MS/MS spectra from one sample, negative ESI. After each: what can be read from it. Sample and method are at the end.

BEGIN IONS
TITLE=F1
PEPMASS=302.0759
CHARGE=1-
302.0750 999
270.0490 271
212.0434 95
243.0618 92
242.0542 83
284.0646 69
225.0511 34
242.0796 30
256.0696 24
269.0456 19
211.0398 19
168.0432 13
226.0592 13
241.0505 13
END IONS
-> Composition C16H13O6-; not identified further. The selected precursor is its M+1 isotope peak. Eluted at 46 s. CE 30.

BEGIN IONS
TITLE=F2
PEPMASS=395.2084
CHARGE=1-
287.2017 999 C19H27O2- loss of C2H4O5
331.1916 984 C20H27O4- loss of CH2O2 + H2O
78.9588 63
145.0615 48
127.0509 34
327.2180 22
154.0618 19
96.9694 14
END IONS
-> Tentatively Andrographolide, C=C1CCC2C(C)(CO)C(O)CCC2(C)C1CC=C1C(=O)OCC1O or a related isomer (C20H30O5, [M+HCOO]-). Confidence 0.51. Eluted at 49 s. CE 30.
Chance of each structure for C20H30O5 [M+HCOO]-: Andrographolide, C=C1CCC2C(C)(CO)C(O)CCC2(C)C1CC=C1C(=O)OCC1O 0.41; C=C1CCC2C(C)(CO)C(O)CCC2(C)C1CC(O)C1=CCOC1=O 0.07; C=C1CC(C)(CO)C2CC(O)CCC2(C)C1CC=C1C(=O)OCC1O 0.04; something else 0.48

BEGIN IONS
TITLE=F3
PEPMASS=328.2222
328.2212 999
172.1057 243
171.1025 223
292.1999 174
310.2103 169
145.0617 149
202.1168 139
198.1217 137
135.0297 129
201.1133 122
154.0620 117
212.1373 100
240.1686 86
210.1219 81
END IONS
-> Composition C18H31O5-; not identified further. The selected precursor is its M+1 isotope peak. Eluted at 51 s. CE 30.

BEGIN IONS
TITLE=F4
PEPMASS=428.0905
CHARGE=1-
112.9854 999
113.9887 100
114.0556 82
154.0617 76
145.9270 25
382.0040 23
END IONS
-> No formula scored well. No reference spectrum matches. Eluted at 46 s. CE 30.

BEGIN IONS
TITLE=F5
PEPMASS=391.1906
78.9589 999 O3P-
391.1895 417 precursor
96.9695 162 H2O4P-
148.8364 121
148.8266 102
148.8458 74
148.8170 60
154.0618 39
148.8643 39
286.7882 36
148.8079 36
147.0657 35
148.8554 32
148.9679 31
END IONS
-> Ion formula probably C18H32O7P-. A better scan would help confirm this. Confidence 0.79. Eluted at 49 s. CE 30.

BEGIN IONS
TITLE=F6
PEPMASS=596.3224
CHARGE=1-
311.2228 999 C18H31O4-
536.2994 345 C25H47NO9P- loss of C2H4O2
293.2123 114 C18H29O3-
171.1027 51 C9H15O3-
329.2337 50 C18H33O5-
242.0801 39
211.1338 30
224.0691 28
139.1126 18
193.1235 17
168.0432 16
197.1179 12
154.0624 11
152.9956 11
END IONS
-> Tentatively the lipid LPC 18:2;O2 (C26H50NO9P, [M+HCOO]-). Confidence 0.76. Eluted at 50 s. CE 30.

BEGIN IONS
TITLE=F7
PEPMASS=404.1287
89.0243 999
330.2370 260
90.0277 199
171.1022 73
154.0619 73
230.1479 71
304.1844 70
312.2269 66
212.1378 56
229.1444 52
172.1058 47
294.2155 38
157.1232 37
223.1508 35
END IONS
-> Composition C17H23O11-; not identified further. The selected precursor is its M+1 isotope peak. Confidence 0.91. The spectrum may be mixed. Eluted at 50 s. CE 30.

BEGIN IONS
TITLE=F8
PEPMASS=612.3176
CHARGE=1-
291.1967 999 C18H27O3-
309.2073 535 C18H29O4-
209.1184 527 C12H17O3-
171.1026 458 C9H15O3-
242.0802 391 C7H17NO6P-
152.9958 283 C3H6O5P-
224.0689 213 C7H15NO5P-
247.2063 175 C17H27O-
552.2933 167 C25H47NO10P- loss of C2H4O2
464.2054 145 C20H35NO9P- loss of C7H16O3
155.1076 130 C9H15O2-
167.1074 128 C10H15O2-
168.0429 127 C4H11NO4P-
137.0972 121 C9H13O-
END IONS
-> C27H51NO12P-; most likely C26H50NO10P as [M+HCOO]-. No structure assigned. Class: Glycerophospholipids. Confidence 0.85. Eluted at 51 s. CE 30.

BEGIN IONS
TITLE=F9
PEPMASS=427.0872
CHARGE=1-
112.9853 999 C2H2NaO4-
343.2125 22
END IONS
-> Ion formula probably C16H20NaO12-. This ion alone may not settle the call. Confidence 0.86. Eluted at 46 s. CE 30.

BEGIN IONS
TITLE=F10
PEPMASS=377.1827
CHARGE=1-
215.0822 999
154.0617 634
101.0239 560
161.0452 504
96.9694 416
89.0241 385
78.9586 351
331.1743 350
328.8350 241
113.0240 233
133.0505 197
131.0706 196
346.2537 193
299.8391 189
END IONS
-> Composition C17H29O9-; not identified further. A better scan would help confirm this. Some main peaks are unassigned, so the spectrum may be mixed. Eluted at 48 s. CE 30.

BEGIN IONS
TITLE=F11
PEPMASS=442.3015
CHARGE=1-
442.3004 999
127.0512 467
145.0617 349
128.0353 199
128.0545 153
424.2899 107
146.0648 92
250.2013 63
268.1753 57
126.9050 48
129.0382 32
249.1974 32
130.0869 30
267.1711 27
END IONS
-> C23H41N2O6-; most likely C23H42N2O6 as [M-H]-. No structure assigned. Class: Carboxylic acids and derivatives. The selected precursor is its M+1 isotope peak. Confidence 0.93. Eluted at 50 s. CE 30.

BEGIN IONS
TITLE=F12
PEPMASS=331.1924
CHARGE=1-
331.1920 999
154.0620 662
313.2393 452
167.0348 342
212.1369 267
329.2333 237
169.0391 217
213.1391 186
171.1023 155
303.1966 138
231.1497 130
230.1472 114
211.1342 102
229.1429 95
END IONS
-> Ion formula probably C20H27O4-. The call may need more than this one scan. Eluted at 47 s. CE 30.

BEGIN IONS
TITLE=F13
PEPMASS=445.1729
131.0713 999 C6H11O3-
283.0613 147
131.0461 98
85.0657 51 C5H9O-
355.0824 25
130.0506 25
112.9853 22
113.0353 21
114.0193 15
89.0241 13
325.0733 11
130.0872 11
154.0621 10
END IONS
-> Ion formula probably C20H29O11-. Confidence 0.90. Eluted at 47 s. CE 30.
Chance of each structure for C19H28O9 [M+HCOO]-: CCC(C)C(O)C(=O)OCc1ccc(OC2OC(CO)C(O)C(O)C2O)cc1 (in silico) 0.14; something else 0.86

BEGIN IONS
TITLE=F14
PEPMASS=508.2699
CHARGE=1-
311.2228 999 C18H31O4- loss of C5H12NO5P
293.2125 219 C18H29O3-
508.2674 129 precursor
171.1026 103 C9H15O3-
214.0485 64 C5H13NO6P-
211.1339 58 C12H19O3-
196.0376 48 C5H11NO5P-
139.1127 38
194.0824 35
193.1232 30
197.1181 24
158.0820 23
275.2017 21
201.1132 17
END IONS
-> Tentatively the lipid LPE 18:2;O2 (C23H44NO9P, [M-H]-). Confidence 0.65. Eluted at 49 s. CE 30.

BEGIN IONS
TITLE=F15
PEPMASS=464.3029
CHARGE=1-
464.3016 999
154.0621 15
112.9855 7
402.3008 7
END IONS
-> Ion formula probably C26H42NO6-. Eluted at 52 s. CE 30.

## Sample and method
Source: Helicoverpa armigera
Acquired on: Thermo Fusion Tribrid Orbitrap
Time: late response (48 h)
Medium: artificial diet
Method: negative mode
Treatment: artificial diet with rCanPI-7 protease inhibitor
Material: whole larvae
Sample: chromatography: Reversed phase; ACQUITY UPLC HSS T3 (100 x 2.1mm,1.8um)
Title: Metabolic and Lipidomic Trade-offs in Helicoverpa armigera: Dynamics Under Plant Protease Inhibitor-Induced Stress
